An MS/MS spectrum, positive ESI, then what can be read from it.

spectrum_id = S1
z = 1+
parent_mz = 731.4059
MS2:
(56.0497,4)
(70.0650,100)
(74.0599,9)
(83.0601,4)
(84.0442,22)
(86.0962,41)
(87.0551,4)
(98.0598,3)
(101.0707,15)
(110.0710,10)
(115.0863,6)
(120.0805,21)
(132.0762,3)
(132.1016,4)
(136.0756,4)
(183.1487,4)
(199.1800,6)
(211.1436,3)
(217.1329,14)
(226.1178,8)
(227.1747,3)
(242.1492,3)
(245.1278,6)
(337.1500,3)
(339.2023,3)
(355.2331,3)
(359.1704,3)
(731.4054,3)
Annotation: [M+H]+ of C35H54N8O9; a weak lead is CC(C)CC(N)C(=O)N1CCCC1C(=O)NC(Cc1ccccc1)C(=O)NC(CC(N)=O)C(=O)NC(CCC(N)=O)C(=O)NC(CC(C)C)C(=O)O or something close to it. Likely class: Polypeptides. A better scan would help confirm this. RT = 2.4 min.
Candidates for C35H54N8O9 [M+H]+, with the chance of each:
- CC(C)CC(N)C(=O)N1CCCC1C(=O)NC(Cc1ccccc1)C(=O)NC(CC(N)=O)C(=O)NC(CCC(N)=O)C(=O)NC(CC(C)C)C(=O)O 0.22
- something else 0.78
Annotated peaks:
- 70.0650 = C4H8N+
- 74.0599 = C3H8NO+
- 84.0442 = C4H6NO+
- 86.0962 = C5H12N+
- 101.0707 = C4H9N2O+
- 110.0710 = C5H8N3+
- 115.0863 = C5H11N2O+
- 120.0805 = C8H10N+
- 132.1016 = C6H14NO2+
- 183.1487 = C10H19N2O+
- 199.1800 = C11H23N2O+
- 217.1329 = C13H17N2O+
- 226.1178 = C10H16N3O3+
- 245.1278 = C14H17N2O2+
- 731.4054 = C35H55N8O9+ (precursor)

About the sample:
Species: Mus musculus
Mass spectrometer: Q Exactive
Method: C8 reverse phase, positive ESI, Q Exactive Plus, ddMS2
Material: stomach tissue
Dataset: Mice GIMap Stomach Positive
MassIVE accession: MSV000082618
